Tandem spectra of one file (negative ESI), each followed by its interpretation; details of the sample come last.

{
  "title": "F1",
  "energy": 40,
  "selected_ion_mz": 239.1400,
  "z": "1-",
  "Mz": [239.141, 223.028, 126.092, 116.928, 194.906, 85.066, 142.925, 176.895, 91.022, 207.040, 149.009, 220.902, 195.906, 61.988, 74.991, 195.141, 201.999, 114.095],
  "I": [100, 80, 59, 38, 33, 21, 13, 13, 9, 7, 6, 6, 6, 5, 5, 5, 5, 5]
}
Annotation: Small ions: 126.092 C7H12NO-, 85.066 C5H9O-. The spectrum may be mixed. Retention time: 1379 s.

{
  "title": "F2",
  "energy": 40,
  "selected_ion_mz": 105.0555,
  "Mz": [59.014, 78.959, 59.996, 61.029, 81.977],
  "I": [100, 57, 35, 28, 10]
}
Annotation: Tentatively Diethylene glycol, OCCOCCO or a related isomer (C4H10O3, [M-H]-). Class: Organooxygen compounds. Retention time: 1379 s.
Chance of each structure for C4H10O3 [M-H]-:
  Diethylene glycol, OCCOCCO, p=47%
  something else, p=53%
Annotated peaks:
  61.029 C2H5O2- (loss of C2H4O)
  59.014 C2H3O2- (loss of C2H6O)

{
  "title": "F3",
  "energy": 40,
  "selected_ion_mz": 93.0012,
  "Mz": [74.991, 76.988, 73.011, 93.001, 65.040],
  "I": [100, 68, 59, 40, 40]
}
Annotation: Best ion formula, uncertain: C2H5O2S-. This ion alone may not settle the call. The spectrum may be mixed. Retention time: 1376 s.

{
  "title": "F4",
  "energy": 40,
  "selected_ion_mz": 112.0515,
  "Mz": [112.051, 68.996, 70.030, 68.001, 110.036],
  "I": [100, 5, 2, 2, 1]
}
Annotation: Ion formula C4H6N3O-; adduct and structure open. Retention time: 1376 s.

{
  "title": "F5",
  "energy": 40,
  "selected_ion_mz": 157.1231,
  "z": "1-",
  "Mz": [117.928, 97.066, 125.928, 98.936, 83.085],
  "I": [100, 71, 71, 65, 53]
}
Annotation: Ion formula C9H17O2-; adduct and structure open. Some main peaks are unassigned, so the spectrum may be mixed. Retention time: 1374 s.

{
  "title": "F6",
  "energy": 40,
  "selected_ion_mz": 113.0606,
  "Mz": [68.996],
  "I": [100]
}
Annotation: C6H9O2-; most likely C6H10O2 as [M-H]-. No structure assigned. Some main peaks are unassigned, so the spectrum may be mixed. The spectrum may be mixed. Retention time: 1375 s.

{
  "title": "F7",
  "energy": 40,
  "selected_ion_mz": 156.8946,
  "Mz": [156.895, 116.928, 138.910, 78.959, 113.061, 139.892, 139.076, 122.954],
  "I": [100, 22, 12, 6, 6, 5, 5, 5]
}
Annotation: Reads as inorganic or metal-containing ion. The spectrum may be mixed. Retention time: 1373 s.

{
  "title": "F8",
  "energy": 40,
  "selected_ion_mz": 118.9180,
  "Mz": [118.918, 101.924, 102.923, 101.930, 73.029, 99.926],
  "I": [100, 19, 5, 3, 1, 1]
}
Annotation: Reads as inorganic or metal-containing ion. The spectrum may be mixed. Retention time: 1375 s.

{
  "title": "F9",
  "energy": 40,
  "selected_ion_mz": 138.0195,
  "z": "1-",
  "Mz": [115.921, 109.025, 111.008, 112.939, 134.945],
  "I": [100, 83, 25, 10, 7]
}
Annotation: C6H4NO3-; most likely C6H5NO3 as [M-H]-. No structure assigned. Some main peaks are unassigned, so the spectrum may be mixed. Retention time: 1379 s.

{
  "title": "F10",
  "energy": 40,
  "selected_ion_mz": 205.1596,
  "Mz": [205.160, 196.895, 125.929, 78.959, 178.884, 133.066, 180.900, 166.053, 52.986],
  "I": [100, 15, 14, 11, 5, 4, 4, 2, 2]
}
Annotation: Best ion formula, uncertain: C14H21O-. The call may need more than this one scan. Retention time: 1377 s.

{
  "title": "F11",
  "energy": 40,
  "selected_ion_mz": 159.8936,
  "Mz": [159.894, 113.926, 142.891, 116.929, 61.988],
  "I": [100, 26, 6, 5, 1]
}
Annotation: Reads as inorganic or metal-containing ion. Retention time: 1373 s.

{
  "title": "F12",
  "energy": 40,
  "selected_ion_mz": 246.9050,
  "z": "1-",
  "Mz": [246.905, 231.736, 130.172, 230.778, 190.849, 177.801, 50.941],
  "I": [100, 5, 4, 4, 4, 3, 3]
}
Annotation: Reads as inorganic or metal-containing ion. Retention time: 1374 s.

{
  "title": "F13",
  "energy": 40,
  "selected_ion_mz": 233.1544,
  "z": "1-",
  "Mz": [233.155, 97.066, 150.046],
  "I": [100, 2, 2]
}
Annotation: Ion formula C15H21O2-; adduct and structure open. A better scan would help confirm this. Retention time: 1377 s.
Annotated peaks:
  233.155 C15H21O2- (precursor)
  97.066 C6H9O-

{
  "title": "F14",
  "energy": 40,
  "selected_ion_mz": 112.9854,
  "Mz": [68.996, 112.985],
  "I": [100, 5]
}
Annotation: Tentatively Trifluoroacetic acid, O=C(O)C(F)(F)F or a related isomer (C2HF3O2, [M-H]-). Class: Carboxylic acids and derivatives. Retention time: 1375 s.
Chance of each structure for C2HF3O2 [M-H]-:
  Trifluoroacetic acid, O=C(O)C(F)(F)F, p=49%
  something else, p=51%
Annotated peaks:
  112.985 C2F3O2- (precursor)
  68.996 CF3- (loss of CO2)

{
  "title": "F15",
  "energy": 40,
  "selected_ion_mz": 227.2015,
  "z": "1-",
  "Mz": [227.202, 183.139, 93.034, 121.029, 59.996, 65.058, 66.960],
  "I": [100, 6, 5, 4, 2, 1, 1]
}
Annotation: C14H27O2-; most likely C14H28O2 as [M-H]-. No structure assigned. Retention time: 1378 s.

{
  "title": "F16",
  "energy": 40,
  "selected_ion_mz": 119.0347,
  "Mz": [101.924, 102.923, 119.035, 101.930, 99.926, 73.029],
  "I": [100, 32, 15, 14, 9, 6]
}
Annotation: Reads as inorganic or metal-containing ion. The spectrum may be mixed. Retention time: 1378 s.

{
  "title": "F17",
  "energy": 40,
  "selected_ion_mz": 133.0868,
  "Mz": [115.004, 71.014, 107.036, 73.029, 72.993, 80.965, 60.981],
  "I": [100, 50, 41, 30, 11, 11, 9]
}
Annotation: Best ion formula, uncertain: C6H13O3-. The spectrum may be mixed. Retention time: 1373 s.

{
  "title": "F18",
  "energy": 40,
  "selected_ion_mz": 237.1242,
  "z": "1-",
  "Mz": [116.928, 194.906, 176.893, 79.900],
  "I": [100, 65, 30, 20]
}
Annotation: Best ion formula, uncertain: C12H17N2O3-. Some main peaks are unassigned, so the spectrum may be mixed. Retention time: 1373 s.

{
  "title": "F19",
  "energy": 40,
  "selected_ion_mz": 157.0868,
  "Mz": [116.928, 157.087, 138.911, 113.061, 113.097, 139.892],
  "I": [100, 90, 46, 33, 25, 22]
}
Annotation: Ion formula C8H13O3-; adduct and structure open. The spectrum may be mixed. Retention time: 1376 s.

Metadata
Acquired on: Thermo Q Exactive HF-X Orbitrap
Sample metadata: run type: pooled QC; method: data-dependent MS/MS, negative mode; chromatography: HILIC; SeQuant ZIC- pHILIC (150 x 2.1mm,5um); material: Brain
Data set: Balancing brain metabolic states during sickness and recovery sleep
Repository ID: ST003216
